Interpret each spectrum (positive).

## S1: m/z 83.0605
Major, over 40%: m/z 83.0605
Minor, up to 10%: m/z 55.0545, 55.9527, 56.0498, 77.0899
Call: C4H7N2+; most likely C4H6N2 as [M+H]+. No structure assigned. A better scan would help confirm this. tR 0.2 min. CE 30.
Possible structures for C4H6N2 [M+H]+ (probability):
- Fomepizole, Cc1cn[nH]c1: 0.31
- 2-Methylimidazole, Cc1ncc[nH]1: 0.05
- 1-Methylimidazole, Cn1ccnc1: 0.05
- none of these: 0.59
Annotated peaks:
- 56.0498 = C3H6N+
- 83.0605 = C4H7N2+ (precursor)

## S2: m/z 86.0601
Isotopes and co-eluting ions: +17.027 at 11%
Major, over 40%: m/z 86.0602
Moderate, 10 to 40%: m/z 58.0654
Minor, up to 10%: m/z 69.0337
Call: C4H8NO+; most likely C4H7NO as [M+H]+. No structure assigned. tR 0.3 min. CE 30.
Possible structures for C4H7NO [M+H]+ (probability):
- 2-Pyrrolidinone, OC1=NCCC1: 0.17
- Methacrylamide, C=C(C)C(N)=O: 0.07
- 3-ethylaziridin-2-one, CCC1NC1=O: 0.05
- 3-iminobutan-2-one, CC(=N)C(C)=O: 0.04
- none of these: 0.67
Annotated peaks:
- 58.0654 = C3H8N+
- 69.0337 = C4H5O+
- 86.0602 = C4H8NO+ (precursor)

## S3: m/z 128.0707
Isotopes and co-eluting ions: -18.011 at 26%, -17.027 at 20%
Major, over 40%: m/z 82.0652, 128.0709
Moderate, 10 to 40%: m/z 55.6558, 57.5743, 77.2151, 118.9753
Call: The ion is C6H10NO2+. A better scan would help confirm this. tR 0.3 min. CE 30.
Possible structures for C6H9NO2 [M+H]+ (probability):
- 2-azabicyclo[3.1.0]hexan-1-yl formate, O=COC12CC1CCN2: 0.06
- 3-ethenylmorpholin-2-one, C=CC1NCCOC1=O: 0.04
- none of these: 0.90
Annotated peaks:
- 82.0652 = C5H8N+
- 128.0709 = C6H10NO2+ (precursor)

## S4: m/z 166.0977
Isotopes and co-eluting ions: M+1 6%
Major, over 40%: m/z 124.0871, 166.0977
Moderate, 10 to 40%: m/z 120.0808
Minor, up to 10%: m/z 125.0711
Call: C8H12N3O+; most likely C8H11N3O as [M+H]+. No structure assigned. tR 0.3 min. CE 30.
Annotated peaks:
- 124.0871 = C6H10N3+
- 125.0711 = C6H9N2O+
- 166.0977 = C8H12N3O+ (precursor)

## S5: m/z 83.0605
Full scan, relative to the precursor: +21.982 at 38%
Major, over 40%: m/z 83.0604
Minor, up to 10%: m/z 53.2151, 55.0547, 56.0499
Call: C4H7N2+; most likely C4H6N2 as [M+H]+. No structure assigned. A better scan would help confirm this. tR 0.3 min. CE 30.
Possible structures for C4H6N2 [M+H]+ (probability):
- Fomepizole, Cc1cn[nH]c1: 0.31
- 4-methylimidazole, Cc1cnc[nH]1: 0.05
- N-methylpyrazole, Cn1cccn1: 0.03
- 5-methyl-1H-pyrazole, Cc1ccn[nH]1: 0.03
- 1-Methylimidazole, Cn1ccnc1: 0.03
- none of these: 0.55
Annotated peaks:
- 56.0499 = C3H6N+
- 83.0604 = C4H7N2+ (precursor)

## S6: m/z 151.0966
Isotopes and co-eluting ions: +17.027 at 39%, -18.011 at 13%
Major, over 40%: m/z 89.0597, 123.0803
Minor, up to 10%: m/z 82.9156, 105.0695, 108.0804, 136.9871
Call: Tentatively Triethylene glycol, OCCOCCOCCO (C6H14O4, [M+H]+). Likely class: Organooxygen compounds. tR 0.3 min. CE 30.
Possible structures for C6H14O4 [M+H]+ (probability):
- Triethylene glycol, OCCOCCOCCO: 0.67
- none of these: 0.33
Annotated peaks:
- 89.0597 = C4H9O2+

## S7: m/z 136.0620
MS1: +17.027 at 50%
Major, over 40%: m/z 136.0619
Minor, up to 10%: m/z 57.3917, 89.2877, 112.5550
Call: The ion is C5H6N5+. A better scan would help confirm this. tR 0.3 min. CE 30.

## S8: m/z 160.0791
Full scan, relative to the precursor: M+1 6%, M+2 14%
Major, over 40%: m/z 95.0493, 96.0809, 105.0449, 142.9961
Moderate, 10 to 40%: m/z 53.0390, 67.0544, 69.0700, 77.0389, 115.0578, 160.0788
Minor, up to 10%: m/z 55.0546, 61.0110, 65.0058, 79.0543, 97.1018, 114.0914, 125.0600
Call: Tentatively 6-methylsulfinylhexanenitrile, C[S+]([O-])CCCCCC#N or a related isomer (C7H13NOS, [M+H]+). tR 0.4 min. CE 30.
Possible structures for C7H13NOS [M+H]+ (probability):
- 6-methylsulfinylhexanenitrile, C[S+]([O-])CCCCCC#N: 0.37
- 6-(methylthio)hexanenitrile oxide, CSCCCCCC#[N+][O-]: 0.07
- none of these: 0.56
Annotated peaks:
- 53.0390 = C4H5+
- 61.0110 = C2H5S+
- 65.0058 = CH5OS+
- 67.0544 = C5H7+
- 69.0700 = C5H9+
- 77.0389 = C6H5+
- 79.0543 = C6H7+
- 95.0493 = C6H7O+
- 96.0809 = C6H10N+
- 115.0578 = C6H11S+
- 160.0788 = C7H14NOS+ (precursor)

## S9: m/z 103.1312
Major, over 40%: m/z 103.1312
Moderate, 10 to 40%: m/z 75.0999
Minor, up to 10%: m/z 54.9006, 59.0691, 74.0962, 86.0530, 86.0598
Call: The ion is C6H16N+. What was isolated is the M+1 isotope of that ion. tR 0.4 min. CE 30.

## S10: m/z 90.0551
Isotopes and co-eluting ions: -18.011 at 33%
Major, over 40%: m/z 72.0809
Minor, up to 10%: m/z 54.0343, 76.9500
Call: Ion formula probably C3H8NO2+. Much of the strong signal is not assigned to this ion. tR 0.4 min. CE 30.

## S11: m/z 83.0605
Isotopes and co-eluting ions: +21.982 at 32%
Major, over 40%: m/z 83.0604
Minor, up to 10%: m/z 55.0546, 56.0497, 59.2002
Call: C4H7N2+; most likely C4H6N2 as [M+H]+. No structure assigned. tR 0.4 min. CE 30.
Possible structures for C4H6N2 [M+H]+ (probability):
- Fomepizole, Cc1cn[nH]c1: 0.09
- 4-methylimidazole, Cc1cnc[nH]1: 0.05
- N-methylpyrazole, Cn1cccn1: 0.04
- 5-methyl-1H-pyrazole, Cc1ccn[nH]1: 0.03
- 1-Methylimidazole, Cn1ccnc1: 0.03
- none of these: 0.76
Annotated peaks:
- 56.0497 = C3H6N+
- 83.0604 = C4H7N2+ (precursor)

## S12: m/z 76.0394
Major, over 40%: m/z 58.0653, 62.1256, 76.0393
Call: Ion formula probably C2H6NO2+. A better scan would help confirm this. Much of the strong signal is not assigned to this ion. tR 0.4 min. CE 30.

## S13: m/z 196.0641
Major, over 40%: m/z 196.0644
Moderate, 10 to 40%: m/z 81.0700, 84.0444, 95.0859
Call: C6H14NO4S+; most likely C6H13NO4S as [M+H]+. No structure assigned. A better scan would help confirm this. The spectrum may be mixed. tR 0.4 min. CE 30.
Possible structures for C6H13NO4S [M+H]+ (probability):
- MES, O=S(=O)(O)CCN1CCOCC1: 0.10
- none of these: 0.90
Annotated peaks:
- 81.0700 = C6H9+
- 84.0444 = C4H6NO+
- 196.0644 = C6H14NO4S+ (precursor)

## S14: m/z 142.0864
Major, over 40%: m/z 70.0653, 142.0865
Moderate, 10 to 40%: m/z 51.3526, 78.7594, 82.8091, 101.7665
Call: The ion is C7H12NO2+. A better scan would help confirm this. The spectrum may be mixed. tR 0.4 min. CE 30.
Possible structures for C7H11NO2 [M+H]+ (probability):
- CC1OC(=O)C2CCCN12: 0.24
- none of these: 0.76
Annotated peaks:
- 70.0653 = C4H8N+
- 142.0865 = C7H12NO2+ (precursor)

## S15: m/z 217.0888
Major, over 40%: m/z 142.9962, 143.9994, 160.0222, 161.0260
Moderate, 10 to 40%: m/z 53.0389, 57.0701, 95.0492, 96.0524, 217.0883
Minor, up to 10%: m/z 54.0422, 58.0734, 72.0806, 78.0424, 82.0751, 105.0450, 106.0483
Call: Probably not a sample metabolite as such: magnesium adduct ion, MgC4H16N3O4Na+. tR 0.4 min. CE 30.

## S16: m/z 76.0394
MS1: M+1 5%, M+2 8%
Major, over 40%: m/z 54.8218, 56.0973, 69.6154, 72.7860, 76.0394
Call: Ion formula probably C2H6NO2+. A better scan would help confirm this. Much of the strong signal is not assigned to this ion. tR 0.5 min. CE 30.

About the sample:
Sample origin: Arabidopsis thaliana
Instrument: Thermo Q Exactive HF hybrid Orbitrap
Sample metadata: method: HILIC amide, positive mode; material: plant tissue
Project: Arabidopsis Nit1 knockout metabolomics
